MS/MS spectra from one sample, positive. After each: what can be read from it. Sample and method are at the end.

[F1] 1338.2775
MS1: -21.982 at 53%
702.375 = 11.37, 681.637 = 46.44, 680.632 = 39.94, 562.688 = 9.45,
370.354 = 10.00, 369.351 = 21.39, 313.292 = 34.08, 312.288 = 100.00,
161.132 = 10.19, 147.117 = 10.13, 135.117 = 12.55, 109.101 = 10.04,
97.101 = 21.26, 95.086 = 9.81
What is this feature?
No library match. No formula scored well. Low-mass fragments fit 147.117 C11H15+, 135.117 C10H15+, 109.101 C8H13+, 97.101 C7H13+, 95.086 C7H11+. Retention 21.6 min. Energy setting: 30.

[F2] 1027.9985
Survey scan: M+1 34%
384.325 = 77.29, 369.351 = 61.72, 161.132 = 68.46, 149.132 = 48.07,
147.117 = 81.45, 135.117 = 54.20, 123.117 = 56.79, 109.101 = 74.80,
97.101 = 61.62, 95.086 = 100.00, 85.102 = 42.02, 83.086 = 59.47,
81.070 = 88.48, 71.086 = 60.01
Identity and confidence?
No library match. No formula scored well. Low-mass fragments fit 161.132 C12H17+, 147.117 C11H15+, 135.117 C10H15+, 123.117 C9H15+, 109.101 C8H13+, 97.101 C7H13+, 95.086 C7H11+, 85.102 C6H13+, 83.086 C6H11+, 81.070 C6H9+, 71.086 C5H11+. Retention 21.6 min. Energy setting: 30.

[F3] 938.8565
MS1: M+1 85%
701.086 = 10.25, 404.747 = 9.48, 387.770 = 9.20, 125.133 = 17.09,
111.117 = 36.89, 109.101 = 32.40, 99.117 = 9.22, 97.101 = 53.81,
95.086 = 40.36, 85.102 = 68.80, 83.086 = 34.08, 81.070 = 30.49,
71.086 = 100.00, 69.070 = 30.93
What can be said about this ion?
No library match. No formula scored well. Low-mass fragments fit 125.133 C9H17+, 111.117 C8H15+, 109.101 C8H13+, 99.117 C7H15+, 97.101 C7H13+, 95.086 C7H11+, 85.102 C6H13+, 83.086 C6H11+, 81.070 C6H9+, 71.086 C5H11+. Retention 21.6 min. Energy setting: 30.

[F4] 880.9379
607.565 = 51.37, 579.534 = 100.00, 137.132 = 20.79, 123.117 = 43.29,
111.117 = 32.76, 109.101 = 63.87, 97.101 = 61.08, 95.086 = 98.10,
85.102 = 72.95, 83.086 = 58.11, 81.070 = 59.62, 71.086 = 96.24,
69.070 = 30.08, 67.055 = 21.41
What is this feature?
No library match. No formula scored well. Low-mass fragments fit 137.132 C10H17+, 123.117 C9H15+, 111.117 C8H15+, 109.101 C8H13+, 97.101 C7H13+, 95.086 C7H11+, 85.102 C6H13+, 83.086 C6H11+, 81.070 C6H9+, 71.086 C5H11+, 69.070 C5H9+, 67.055 C5H7+. The spectrum may be mixed. Retention 21.6 min. Energy setting: 30.

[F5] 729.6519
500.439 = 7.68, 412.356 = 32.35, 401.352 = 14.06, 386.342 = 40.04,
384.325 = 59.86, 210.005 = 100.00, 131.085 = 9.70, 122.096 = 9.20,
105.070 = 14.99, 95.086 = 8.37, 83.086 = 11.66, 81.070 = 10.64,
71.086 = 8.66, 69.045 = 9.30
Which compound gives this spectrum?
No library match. No formula scored well. Low-mass fragments fit 131.085 C10H11+, 122.096 C8H12N+, 105.070 C8H9+, 95.086 C7H11+, 83.086 C6H11+, 81.070 C6H9+, 71.086 C5H11+, 69.045 C3H5N2+. Retention 21.6 min. Energy setting: 30.

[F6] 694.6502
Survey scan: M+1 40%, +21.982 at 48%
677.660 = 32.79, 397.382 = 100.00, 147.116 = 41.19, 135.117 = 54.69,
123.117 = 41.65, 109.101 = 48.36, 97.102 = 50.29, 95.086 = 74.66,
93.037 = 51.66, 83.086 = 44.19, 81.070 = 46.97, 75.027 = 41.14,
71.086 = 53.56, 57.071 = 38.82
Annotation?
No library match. Candidate ion formulas, none certain: C47H84NO2+ (score 0.58, explains 62%). The first would be C47H80O2 as [M+NH4]+. If C47H84NO2+: peaks explained: 397.382 C29H49+, 147.116 C11H15+, 135.117 C10H15+, 123.117 C9H15+, 109.101 C8H13+, 97.102 C7H13+, 95.086 C7H11+, 83.086 C6H11+, 81.070 C6H9+, 71.086 C5H11+, 57.071 C4H9+. Retention 21.6 min. Energy setting: 30.

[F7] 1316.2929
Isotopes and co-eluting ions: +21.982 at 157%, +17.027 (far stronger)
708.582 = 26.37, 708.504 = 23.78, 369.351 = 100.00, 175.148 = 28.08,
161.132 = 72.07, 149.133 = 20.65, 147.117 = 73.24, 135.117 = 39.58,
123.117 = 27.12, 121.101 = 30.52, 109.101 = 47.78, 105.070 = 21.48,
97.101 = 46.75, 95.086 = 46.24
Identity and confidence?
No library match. No formula scored well. Low-mass fragments fit 149.133 C11H17+, 147.117 C11H15+, 135.117 C10H15+, 123.117 C9H15+, 121.101 C9H13+, 109.101 C8H13+, 105.070 C8H9+, 97.101 C7H13+, 95.086 C7H11+. Retention 21.6 min. Energy setting: 30.

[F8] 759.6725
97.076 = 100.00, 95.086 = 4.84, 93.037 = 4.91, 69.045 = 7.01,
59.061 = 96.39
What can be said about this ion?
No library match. No formula scored well. Low-mass fragments fit 97.076 C5H9N2+, 69.045 C3H5N2+. The spectrum may be mixed. Retention 21.7 min. Energy setting: 30.

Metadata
Acquired on: Thermo Q Exactive HF-X Orbitrap
Method: reversed phase C30, polarity switching
Run type: pooled QC
This injection: sec fraction: QC Pool; material: Blood (plasma); sample source: Plasma VLDL Fraction; chromatography: Reversed phase; Thermo Accucore C30 (150 x 2.1 mm, 2.6 µm)
Dataset: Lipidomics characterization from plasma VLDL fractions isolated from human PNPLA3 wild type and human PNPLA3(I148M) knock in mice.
